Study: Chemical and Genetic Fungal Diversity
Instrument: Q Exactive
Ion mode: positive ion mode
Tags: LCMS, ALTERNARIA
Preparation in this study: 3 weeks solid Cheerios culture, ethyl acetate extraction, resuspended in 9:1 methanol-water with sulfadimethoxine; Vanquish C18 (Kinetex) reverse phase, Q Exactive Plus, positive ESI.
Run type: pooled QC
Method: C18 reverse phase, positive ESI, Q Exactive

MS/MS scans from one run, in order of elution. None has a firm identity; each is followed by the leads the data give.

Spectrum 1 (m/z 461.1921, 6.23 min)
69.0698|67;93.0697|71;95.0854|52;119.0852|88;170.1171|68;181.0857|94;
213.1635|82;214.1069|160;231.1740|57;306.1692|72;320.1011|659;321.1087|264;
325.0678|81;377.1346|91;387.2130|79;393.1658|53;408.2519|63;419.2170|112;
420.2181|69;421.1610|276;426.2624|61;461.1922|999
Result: Tentative composition C26H30NaO6+. This scan alone may not settle the call.
Peaks:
69.0698 = C5H9+
93.0697 = C7H9+
95.0854 = C7H11+
119.0852 = C9H11+
181.0857 = C10H13O3+
213.1635 = C16H21+
231.1740 = C16H23O+
320.1011 = C18H17NaO4+•
321.1087 = C18H18NaO4+
325.0678 = C16H14NaO6+
377.1346 = C21H22NaO5+ (loss of C5H8O)
393.1658 = C22H26NaO5+ (loss of C4H4O)
421.1610 = C23H26NaO6+ (loss of C3H4)
461.1922 = precursor

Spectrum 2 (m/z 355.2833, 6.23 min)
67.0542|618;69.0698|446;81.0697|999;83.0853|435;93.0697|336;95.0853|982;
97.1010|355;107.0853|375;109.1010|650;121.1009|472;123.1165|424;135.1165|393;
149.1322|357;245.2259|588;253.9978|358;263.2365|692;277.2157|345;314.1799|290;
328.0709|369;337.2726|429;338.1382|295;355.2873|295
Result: Ion C21H39O4+, likely [M+H]+ of C21H38O4; structure open.
Peaks:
67.0542 = C5H7+
69.0698 = C5H9+
81.0697 = C6H9+
83.0853 = C6H11+
93.0697 = C7H9+
95.0853 = C7H11+
97.1010 = C7H13+
107.0853 = C8H11+
109.1010 = C8H13+
121.1009 = C9H13+
123.1165 = C9H15+
135.1165 = C10H15+
149.1322 = C11H17+
245.2259 = C18H29+
263.2365 = C18H31O+ (loss of C3H8O3)
277.2157 = C18H29O2+ (loss of C3H10O2)
337.2726 = C21H37O3+ (loss of H2O)
355.2873 = precursor

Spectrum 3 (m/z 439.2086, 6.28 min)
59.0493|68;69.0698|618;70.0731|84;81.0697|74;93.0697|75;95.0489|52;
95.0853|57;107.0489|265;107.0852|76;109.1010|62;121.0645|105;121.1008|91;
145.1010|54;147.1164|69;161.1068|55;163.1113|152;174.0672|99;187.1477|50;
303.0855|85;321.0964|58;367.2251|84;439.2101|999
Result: Ion C26H31O6+, likely [M+H]+ of C26H30O6; structure open.
Peaks:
59.0493 = C3H7O+
69.0698 = C5H9+
81.0697 = C6H9+
93.0697 = C7H9+
95.0489 = C6H7O+
95.0853 = C7H11+
107.0489 = C7H7O+
107.0852 = C8H11+
109.1010 = C8H13+
121.0645 = C8H9O+
121.1008 = C9H13+
145.1010 = C11H13+
147.1164 = C11H15+
163.1113 = C11H15O+
174.0672 = C11H10O2+•
187.1477 = C14H19+
303.0855 = C16H15O6+
367.2251 = C24H31O3+ (loss of C2O3)
439.2101 = precursor
Chance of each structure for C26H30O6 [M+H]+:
CCC(C)C=CC=CC=CC(=O)C=C(O)C1=C2CC3=C(COC(C)C3)C(=O)C2(C)OC1=O (in silico): 0.10
other: 0.90

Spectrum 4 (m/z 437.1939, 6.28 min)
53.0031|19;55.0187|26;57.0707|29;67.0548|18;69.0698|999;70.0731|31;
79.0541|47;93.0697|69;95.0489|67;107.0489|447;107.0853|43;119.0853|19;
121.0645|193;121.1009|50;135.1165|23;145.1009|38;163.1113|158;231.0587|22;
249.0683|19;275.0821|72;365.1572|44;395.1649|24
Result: Tentative composition C26H29O6+.
Peaks:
69.0698 = C5H9+
79.0541 = C6H7+
93.0697 = C7H9+
95.0489 = C6H7O+
107.0489 = C7H7O+
107.0853 = C8H11+
121.0645 = C8H9O+
121.1009 = C9H13+
163.1113 = C11H15O+

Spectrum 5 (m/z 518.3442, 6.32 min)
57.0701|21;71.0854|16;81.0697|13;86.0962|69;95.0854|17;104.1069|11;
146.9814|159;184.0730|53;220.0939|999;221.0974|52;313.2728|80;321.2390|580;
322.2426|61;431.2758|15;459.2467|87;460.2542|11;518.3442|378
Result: Tentative composition C28H49NNaO6+.
Peaks:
86.0962 = C5H12N+
184.0730 = C10H11NNaO+
220.0939 = C10H15NNaO3+
313.2728 = C19H37O3+
321.2390 = C18H34NaO3+
518.3442 = precursor

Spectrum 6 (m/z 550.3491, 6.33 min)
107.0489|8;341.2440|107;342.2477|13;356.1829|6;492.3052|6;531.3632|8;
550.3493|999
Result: Ion C32H49NNaO5+, likely [M+Na]+ of C32H49NO5; structure open. Another ion of the same compound would help confirm this.
Peaks:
107.0489 = C7H7O+
341.2440 = C21H34NaO2+
356.1829 = C19H27NNaO4+
550.3493 = precursor

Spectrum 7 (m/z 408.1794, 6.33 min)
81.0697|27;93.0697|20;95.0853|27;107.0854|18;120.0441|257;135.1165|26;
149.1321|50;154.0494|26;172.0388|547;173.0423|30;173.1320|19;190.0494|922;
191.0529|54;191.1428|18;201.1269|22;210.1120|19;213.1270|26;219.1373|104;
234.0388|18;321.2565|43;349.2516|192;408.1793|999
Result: Tentative composition C24H26NO5+.
Peaks:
120.0441 = C7H6NO+
149.1321 = C11H17+
172.0388 = C10H6NO2+
190.0494 = C10H8NO3+
219.1373 = C14H19O2+
408.1793 = precursor

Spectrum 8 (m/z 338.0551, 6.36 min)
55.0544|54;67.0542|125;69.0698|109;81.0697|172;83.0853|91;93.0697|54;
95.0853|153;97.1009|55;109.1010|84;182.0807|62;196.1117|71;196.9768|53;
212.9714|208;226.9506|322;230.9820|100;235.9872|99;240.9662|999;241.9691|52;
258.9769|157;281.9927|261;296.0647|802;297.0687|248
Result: Reads as inorganic or metal-containing ion. This scan alone may not settle the call.

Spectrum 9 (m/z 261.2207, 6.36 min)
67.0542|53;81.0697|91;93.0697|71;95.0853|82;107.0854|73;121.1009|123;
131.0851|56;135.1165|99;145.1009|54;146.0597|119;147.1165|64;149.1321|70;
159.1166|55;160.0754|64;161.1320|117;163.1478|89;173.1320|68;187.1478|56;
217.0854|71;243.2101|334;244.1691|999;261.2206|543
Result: Composition C18H29O+; not identified further. Possibly formed in the source.

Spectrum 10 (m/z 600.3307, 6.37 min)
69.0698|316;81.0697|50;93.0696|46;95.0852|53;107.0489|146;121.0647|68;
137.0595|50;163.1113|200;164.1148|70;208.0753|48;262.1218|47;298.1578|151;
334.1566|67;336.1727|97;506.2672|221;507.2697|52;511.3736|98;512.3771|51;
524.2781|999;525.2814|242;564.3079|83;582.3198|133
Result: Ion C37H46NO6+, likely [M+H]+ of C37H45NO6; structure open.
Peaks:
69.0698 = C5H9+
81.0697 = C6H9+
93.0696 = C7H9+
95.0852 = C7H11+
107.0489 = C7H7O+
121.0647 = C8H9O+
137.0595 = C8H9O2+
163.1113 = C11H15O+
208.0753 = C14H10NO+
262.1218 = C18H16NO+
298.1578 = C22H20N+
506.2672 = C34H36NO3+ (loss of C3H10O3)
524.2781 = C34H38NO4+ (loss of C3H8O2)
564.3079 = C37H42NO4+ (loss of 2 H2O)
582.3198 = C37H44NO5+ (loss of H2O)

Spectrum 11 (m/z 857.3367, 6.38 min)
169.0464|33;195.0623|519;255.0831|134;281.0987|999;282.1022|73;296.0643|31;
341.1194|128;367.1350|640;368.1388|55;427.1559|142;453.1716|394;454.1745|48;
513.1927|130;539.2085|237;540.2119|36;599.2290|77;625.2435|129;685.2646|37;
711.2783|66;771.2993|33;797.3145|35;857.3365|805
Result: Ion C38H58NaO20+, likely [M+Na]+ of C38H58O20; structure open.
Peaks:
195.0623 = C8H12NaO4+
255.0831 = C10H16NaO6+
281.0987 = C12H18NaO6+
341.1194 = C14H22NaO8+
367.1350 = C16H24NaO8+
427.1559 = C18H28NaO10+
453.1716 = C20H30NaO10+
513.1927 = C22H34NaO12+
539.2085 = C24H36NaO12+
599.2290 = C26H40NaO14+
625.2435 = C28H42NaO14+
857.3365 = precursor
Chance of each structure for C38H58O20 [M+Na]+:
CC(=O)OC(C)CC(=O)OC(C)CC(=O)OC(C)CC(=O)OC(C)CC(=O)OC(C)CC(=O)OC(C)CC(=O)OC(C)CC(=O)OC(C)CC(=O)OC(C)CC(=O)O (in silico): 0.22
other: 0.78

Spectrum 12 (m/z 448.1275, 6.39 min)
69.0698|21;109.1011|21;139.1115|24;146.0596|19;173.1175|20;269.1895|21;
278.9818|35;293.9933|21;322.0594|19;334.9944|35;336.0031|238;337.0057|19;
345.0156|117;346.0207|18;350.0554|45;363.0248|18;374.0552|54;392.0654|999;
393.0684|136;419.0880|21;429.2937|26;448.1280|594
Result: Reads as metal adduct ion.

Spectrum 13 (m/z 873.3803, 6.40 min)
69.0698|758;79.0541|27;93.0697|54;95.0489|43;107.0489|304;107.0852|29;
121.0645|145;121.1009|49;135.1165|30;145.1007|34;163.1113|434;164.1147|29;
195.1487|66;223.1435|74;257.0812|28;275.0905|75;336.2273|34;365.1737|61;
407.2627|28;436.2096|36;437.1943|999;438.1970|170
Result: The ion at 437.1943 would be the monomer if this is a proton-bound dimer. By mass alone: 163.1113 C11H15O+, 121.0645 C8H9O+, 107.0489 C7H7O+, 93.0697 C7H9+, 69.0698 C5H9+.

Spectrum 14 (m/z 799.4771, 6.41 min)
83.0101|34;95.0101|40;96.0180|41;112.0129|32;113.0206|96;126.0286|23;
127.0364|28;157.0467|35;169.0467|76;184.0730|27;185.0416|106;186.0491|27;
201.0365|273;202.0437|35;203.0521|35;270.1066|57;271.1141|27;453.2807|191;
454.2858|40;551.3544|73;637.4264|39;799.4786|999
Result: Tentative composition C40H72NaO14+.
Peaks:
83.0101 = C2H4NaO2+
95.0101 = C3H4NaO2+
113.0206 = C3H6NaO3+
127.0364 = C4H8NaO3+
157.0467 = C5H10NaO4+
169.0467 = C6H10NaO4+
185.0416 = C6H10NaO5+
201.0365 = C6H10NaO6+
203.0521 = C6H12NaO6+
271.1141 = C11H20NaO6+
453.2807 = C23H42NaO7+
551.3544 = C29H52NaO8+
637.4264 = C34H62NaO9+
799.4786 = precursor
Chance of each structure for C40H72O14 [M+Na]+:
Roselipin 1B, CCC(C)CC(C)CC(C)C(OC1OC(CO)C(O)C(O)C1O)C(C)C=C(C)C(O)C(C)C=C(C)C(O)C(C)C=C(C)C(=O)OCC(O)C(O)C(O)CO: 0.27
CCC(C)CC(C)CC(C)C(OC1OC(CO)C(O)C(O)C1O)C(C)C=C(C)CC(C)(O)C=C(C)C(O)C(C)C=C(C)C(=O)OCC(O)C(O)C(O)CO: 0.03
other: 0.70

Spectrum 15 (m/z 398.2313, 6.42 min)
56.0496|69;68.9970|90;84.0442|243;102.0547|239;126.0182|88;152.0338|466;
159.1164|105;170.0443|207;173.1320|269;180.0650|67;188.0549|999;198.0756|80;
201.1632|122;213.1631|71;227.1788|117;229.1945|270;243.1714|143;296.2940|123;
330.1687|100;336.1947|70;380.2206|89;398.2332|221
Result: Ion C24H32NO4+, likely [M+H]+ of C24H31NO4; structure open. Likely class: Pyrrolines.
Peaks:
56.0496 = C3H6N+
68.9970 = C3HO2+
84.0442 = C4H6NO+
102.0547 = C4H8NO2+
126.0182 = C5H4NO3+
152.0338 = C7H6NO3+
159.1164 = C12H15+
170.0443 = C7H8NO4+
173.1320 = C13H17+
180.0650 = C9H10NO3+
198.0756 = C9H12NO4+
201.1632 = C15H21+
213.1631 = C16H21+
227.1788 = C17H23+
229.1945 = C17H25+
330.1687 = C19H24NO4+ (loss of C5H8)
336.1947 = C22H26NO2+ (loss of C2H6O2)
380.2206 = C24H30NO3+ (loss of H2O)
398.2332 = precursor
Chance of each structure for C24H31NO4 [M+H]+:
Altercrasin E, CC=CC1C=C2C=CC3CC(C)CCC3C2(C)C(=O)C12C(=O)NC(C(C)O)C2=O: 0.15
CC=CC=CC1C=CC2CC(C)C=CC2C1(C)C(O)=C1C(=O)NC(C(C)O)C1=O (in silico): 0.10
other: 0.75

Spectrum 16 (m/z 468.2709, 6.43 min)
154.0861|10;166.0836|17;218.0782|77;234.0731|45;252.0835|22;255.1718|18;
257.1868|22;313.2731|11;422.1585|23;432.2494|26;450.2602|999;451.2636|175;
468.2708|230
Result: Ion C26H39NNaO5+, likely [M+Na]+ of C26H39NO5; structure open.
Peaks:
218.0782 = C10H13NNaO3+
234.0731 = C10H13NNaO4+
450.2602 = C26H37NNaO4+ (loss of H2O)
468.2708 = precursor

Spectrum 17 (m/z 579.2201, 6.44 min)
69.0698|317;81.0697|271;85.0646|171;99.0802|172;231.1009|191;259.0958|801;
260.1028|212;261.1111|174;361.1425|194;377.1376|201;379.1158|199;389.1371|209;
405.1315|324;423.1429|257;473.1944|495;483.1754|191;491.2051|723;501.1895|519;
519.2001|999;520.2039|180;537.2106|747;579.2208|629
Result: Ion C32H35O10+, likely [M+H]+ of C32H34O10; structure open.
Peaks:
69.0698 = C5H9+
81.0697 = C6H9+
85.0646 = C5H9O+
99.0802 = C6H11O+
231.1009 = C14H15O3+
259.0958 = C15H15O4+
260.1028 = C15H16O4+•
261.1111 = C15H17O4+
361.1425 = C23H21O4+
377.1376 = C23H21O5+
379.1158 = C22H19O6+
389.1371 = C24H21O5+
405.1315 = C24H21O6+
423.1429 = C24H23O7+
473.1944 = C29H29O6+
491.2051 = C29H31O7+ (loss of C3H4O3)
501.1895 = C30H29O7+ (loss of C2H6O3)
519.2001 = C30H31O8+ (loss of C2H4O2)
537.2106 = C30H33O9+ (loss of C2H2O)
579.2208 = precursor

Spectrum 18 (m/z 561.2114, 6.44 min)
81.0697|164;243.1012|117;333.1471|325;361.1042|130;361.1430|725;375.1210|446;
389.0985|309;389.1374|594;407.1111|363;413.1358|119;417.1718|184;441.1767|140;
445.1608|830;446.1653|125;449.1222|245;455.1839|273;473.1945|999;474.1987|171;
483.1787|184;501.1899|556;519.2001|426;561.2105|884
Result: Mass differences fit C2H2O to 519.2001, C2H4O2 to 501.1899. By mass alone: 81.0697 C6H9+.

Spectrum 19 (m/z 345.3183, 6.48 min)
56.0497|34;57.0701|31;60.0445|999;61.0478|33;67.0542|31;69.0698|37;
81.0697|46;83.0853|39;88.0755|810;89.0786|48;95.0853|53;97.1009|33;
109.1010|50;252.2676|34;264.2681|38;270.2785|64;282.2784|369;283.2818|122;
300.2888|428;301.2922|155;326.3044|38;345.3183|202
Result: Tentative composition C20H42NO3+. What was isolated is the M+1 isotope of that ion.

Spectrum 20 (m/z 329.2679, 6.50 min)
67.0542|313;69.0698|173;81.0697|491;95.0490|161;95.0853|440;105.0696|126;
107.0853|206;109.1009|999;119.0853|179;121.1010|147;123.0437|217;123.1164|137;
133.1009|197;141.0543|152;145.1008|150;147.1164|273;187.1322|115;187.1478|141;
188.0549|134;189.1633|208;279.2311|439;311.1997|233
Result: Tentatively the lipid FA 19:1;O2 (C19H36O4, [M+H]+).
Peaks:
67.0542 = C5H7+
69.0698 = C5H9+
81.0697 = C6H9+
95.0490 = C6H7O+
95.0853 = C7H11+
105.0696 = C8H9+
107.0853 = C8H11+
109.1009 = C8H13+
119.0853 = C9H11+
121.1010 = C9H13+
123.0437 = C7H7O2+
123.1164 = C9H15+
133.1009 = C10H13+
141.0543 = C7H9O3+
145.1008 = C11H13+
147.1164 = C11H15+
187.1322 = C10H19O3+
279.2311 = C18H31O2+ (loss of CH6O2)

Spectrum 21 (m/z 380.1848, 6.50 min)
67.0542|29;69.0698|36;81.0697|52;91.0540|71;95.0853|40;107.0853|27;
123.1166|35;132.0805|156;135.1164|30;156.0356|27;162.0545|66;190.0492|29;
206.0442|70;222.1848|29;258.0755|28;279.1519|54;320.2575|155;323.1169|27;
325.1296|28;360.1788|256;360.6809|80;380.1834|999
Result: Mass differences fit HF to 360.1788. By mass alone: 135.1164 C10H15+, 132.0805 C9H10N+, 123.1166 C9H15+, 107.0853 C8H11+, 95.0853 C7H11+, 91.0540 C7H7+, 81.0697 C6H9+, 69.0698 C5H9+, 67.0542 C5H7+.

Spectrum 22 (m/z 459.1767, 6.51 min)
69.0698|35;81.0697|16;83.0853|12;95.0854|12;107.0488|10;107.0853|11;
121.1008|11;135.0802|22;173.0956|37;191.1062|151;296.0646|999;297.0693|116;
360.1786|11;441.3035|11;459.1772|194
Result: Ion C26H28NaO6+, likely [M+Na]+ of C26H28O6; structure open.
Peaks:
191.1062 = C12H15O2+
296.0646 = C15H13NaO5+•
459.1772 = precursor
